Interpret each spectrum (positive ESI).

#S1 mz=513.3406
253.0697=1000 C12H13O6+;
181.0471=386;
209.0801=258 C11H13O4+;
235.0593=141 C12H11O5+;
163.0719=140;
161.0607=96;
207.0600=96;
254.0742=93;
181.0877=76;
271.0729=76;
133.0611=71;
245.1164=61 C15H17O3+;
225.0767=58;
191.0700=55 C11H11O3+;
179.0697=48 C10H11O3+;
135.0800=47 C9H11O+;
272.0599=40;
182.0546=34;
320.1397=34;
489.6965=30;
137.0541=29;
466.9822=29
Assignment: Ion C28H49O8+, likely [M+H]+ of C28H48O8; structure open. Retention time: 6.1 min.

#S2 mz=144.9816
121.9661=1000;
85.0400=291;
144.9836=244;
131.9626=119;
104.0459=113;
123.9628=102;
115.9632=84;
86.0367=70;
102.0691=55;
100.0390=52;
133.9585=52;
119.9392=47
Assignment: Likely inorganic or metal-containing ion. Retention time: 8.5 min.

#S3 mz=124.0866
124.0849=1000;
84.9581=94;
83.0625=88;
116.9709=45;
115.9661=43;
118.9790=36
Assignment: Ion formula probably C6H10N3+. Retention time: 6.9 min.

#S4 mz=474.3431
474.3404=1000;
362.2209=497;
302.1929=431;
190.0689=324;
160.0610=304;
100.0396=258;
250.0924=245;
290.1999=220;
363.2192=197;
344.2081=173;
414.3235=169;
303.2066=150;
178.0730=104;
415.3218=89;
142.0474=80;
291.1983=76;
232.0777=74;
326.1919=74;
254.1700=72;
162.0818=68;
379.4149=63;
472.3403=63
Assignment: Fragments with one fitting formula: 160.0610 C7H6N5+. No formula scored well. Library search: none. Retention time: 6.5 min.

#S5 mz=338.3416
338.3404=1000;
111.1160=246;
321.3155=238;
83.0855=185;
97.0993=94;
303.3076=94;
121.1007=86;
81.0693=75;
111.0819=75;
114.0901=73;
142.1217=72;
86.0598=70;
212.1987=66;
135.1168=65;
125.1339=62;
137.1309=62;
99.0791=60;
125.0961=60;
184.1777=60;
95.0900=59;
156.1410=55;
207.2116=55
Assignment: Likely the lipid FA 22:1 amide (C22H43NO, [M+H]+). Retention time: 7.8 min.

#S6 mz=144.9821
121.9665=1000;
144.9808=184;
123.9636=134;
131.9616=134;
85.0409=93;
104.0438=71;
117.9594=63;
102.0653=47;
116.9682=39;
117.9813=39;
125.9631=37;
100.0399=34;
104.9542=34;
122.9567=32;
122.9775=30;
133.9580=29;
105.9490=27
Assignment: Likely inorganic or metal-containing ion. Retention time: 8.5 min.

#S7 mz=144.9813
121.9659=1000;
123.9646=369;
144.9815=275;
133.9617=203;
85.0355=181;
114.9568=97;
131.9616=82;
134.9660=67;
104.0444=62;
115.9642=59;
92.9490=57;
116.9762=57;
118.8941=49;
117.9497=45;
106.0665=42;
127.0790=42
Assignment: Likely inorganic or metal-containing ion. Retention time: 8.5 min.

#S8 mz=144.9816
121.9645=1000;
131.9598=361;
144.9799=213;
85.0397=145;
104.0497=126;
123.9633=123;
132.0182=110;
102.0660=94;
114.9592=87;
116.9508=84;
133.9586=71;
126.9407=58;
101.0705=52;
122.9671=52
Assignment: Likely inorganic or metal-containing ion. Retention time: 8.5 min.

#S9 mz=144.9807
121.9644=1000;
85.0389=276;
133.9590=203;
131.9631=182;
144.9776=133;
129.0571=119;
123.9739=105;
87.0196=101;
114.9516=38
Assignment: Likely inorganic or metal-containing ion. Retention time: 8.3 min.

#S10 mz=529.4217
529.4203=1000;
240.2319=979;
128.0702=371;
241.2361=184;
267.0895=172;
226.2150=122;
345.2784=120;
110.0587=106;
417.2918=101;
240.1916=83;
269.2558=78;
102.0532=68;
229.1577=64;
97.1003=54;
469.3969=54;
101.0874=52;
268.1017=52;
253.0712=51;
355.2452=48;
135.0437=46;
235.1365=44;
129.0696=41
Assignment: Fragments with one fitting formula: 128.0702 C6H10NO2+, 97.1003 C7H13+. No formula scored well. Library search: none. Retention time: 6.6 min.

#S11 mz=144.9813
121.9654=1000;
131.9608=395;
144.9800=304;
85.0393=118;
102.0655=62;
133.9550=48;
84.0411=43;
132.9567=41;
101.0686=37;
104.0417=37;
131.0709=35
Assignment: The ion is C2H7ClO3P+. A better scan would help confirm this. Much of the strong signal is not assigned to this ion. Retention time: 8.7 min.

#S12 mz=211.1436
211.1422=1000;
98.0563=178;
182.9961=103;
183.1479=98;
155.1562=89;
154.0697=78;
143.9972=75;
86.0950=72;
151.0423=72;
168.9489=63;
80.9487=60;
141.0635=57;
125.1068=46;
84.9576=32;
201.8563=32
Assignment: Ion formula probably C11H19N2O2+. Retention time: 6.6 min.

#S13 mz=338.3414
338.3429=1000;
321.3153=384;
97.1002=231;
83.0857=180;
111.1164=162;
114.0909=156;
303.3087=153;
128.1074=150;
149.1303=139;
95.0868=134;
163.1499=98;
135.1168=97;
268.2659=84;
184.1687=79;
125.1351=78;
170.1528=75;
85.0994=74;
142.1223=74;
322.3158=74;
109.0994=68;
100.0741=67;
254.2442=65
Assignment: Fragments with one fitting formula: 170.1528 C10H20NO+, 142.1223 C8H16NO+, 114.0909 C6H12NO+, 111.1164 C8H15+, 97.1002 C7H13+, 83.0857 C6H11+. No formula scored well. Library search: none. Retention time: 7.7 min.

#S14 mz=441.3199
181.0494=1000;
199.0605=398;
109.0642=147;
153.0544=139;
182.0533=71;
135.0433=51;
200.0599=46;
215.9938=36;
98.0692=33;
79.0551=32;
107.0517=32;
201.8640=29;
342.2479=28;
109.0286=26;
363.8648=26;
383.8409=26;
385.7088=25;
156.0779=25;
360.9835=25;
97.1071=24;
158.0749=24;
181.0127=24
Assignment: Fragments with one fitting formula: 153.0544 C8H9O3+, 109.0642 C7H9O+. No formula scored well. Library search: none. Retention time: 6.6 min.

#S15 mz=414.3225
190.0700=1000 C7H12NO5+;
414.3218=769 precursor;
302.1994=627;
242.1737=594 C13H24NO3+;
130.0485=536 C5H8NO3+;
303.2003=144;
100.0389=91 C4H6NO2+;
131.0464=76;
144.0609=66;
191.0764=56;
314.2323=54;
373.8543=54;
172.0677=52;
173.9872=50;
210.9216=50;
173.0640=49;
95.0825=47;
102.0533=47;
145.0670=47;
243.1785=45;
344.1631=41;
371.2412=41
Assignment: Ion formula probably C23H44NO5+. A better scan would help confirm this. Retention time: 6.8 min.

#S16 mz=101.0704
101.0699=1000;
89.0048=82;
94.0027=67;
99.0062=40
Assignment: Ion formula probably C4H9N2O+. A better scan would help confirm this. Retention time: 8.7 min.

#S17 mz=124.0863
124.0868=1000 precursor;
107.0608=57 C6H7N2+ (loss of NH3);
83.0599=44 C4H7N2+ (loss of C2H3N);
115.9625=32;
84.0569=13;
116.9688=12;
106.0665=9;
84.9585=8
Assignment: The ion is C6H10N3+. A better scan would help confirm this. Retention time: 7.9 min.

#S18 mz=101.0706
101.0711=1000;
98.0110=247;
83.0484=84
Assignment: Ion formula probably C4H9N2O+. Retention time: 8.8 min.

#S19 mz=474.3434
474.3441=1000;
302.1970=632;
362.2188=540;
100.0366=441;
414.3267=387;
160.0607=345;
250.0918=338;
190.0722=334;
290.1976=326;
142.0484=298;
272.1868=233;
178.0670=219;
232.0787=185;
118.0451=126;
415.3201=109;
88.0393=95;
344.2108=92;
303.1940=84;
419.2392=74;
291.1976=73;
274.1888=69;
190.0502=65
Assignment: Fragments with one fitting formula: 160.0607 C7H6N5+, 88.0393 C3H6NO2+. No formula scored well. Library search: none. Retention time: 6.5 min.

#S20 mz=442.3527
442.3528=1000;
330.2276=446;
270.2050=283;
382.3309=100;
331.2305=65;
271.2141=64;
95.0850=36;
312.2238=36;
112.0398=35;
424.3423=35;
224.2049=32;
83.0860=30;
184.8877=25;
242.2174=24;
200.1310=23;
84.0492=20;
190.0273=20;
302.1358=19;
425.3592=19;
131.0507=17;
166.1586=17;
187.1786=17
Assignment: Ion formula probably C25H48NO5+. Retention time: 7.1 min.

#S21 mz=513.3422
253.0697=1000 C12H13O6+;
181.0474=303;
235.0597=231 C12H11O5+;
209.0805=230 C11H13O4+;
161.0595=133 C10H9O2+;
163.0758=101;
191.0747=81;
135.0771=72;
245.1228=59;
210.0812=57;
135.0442=54 C8H7O2+;
254.0712=53;
189.0487=52;
271.0831=46;
162.0602=44;
182.0510=44;
120.0798=36;
207.0680=34;
108.0542=33;
246.8966=33;
226.1273=32;
80.9486=30
Assignment: Ion formula probably C28H49O8+. A better scan would help confirm this. Retention time: 6.1 min.

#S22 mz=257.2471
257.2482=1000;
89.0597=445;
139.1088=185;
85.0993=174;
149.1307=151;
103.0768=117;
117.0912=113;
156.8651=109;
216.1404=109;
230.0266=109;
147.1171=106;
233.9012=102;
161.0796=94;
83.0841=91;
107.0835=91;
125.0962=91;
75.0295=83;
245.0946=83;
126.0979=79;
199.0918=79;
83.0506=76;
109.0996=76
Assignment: Fragments with one fitting formula: 89.0597 C4H9O2+. No formula scored well. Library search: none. Retention time: 6.7 min.

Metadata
Mass spectrometer: maXis
Study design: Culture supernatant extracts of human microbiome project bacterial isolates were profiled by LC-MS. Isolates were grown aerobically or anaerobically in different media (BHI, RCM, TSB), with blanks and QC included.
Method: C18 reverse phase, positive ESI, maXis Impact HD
Run type: blank
Title: HMP cultures full set
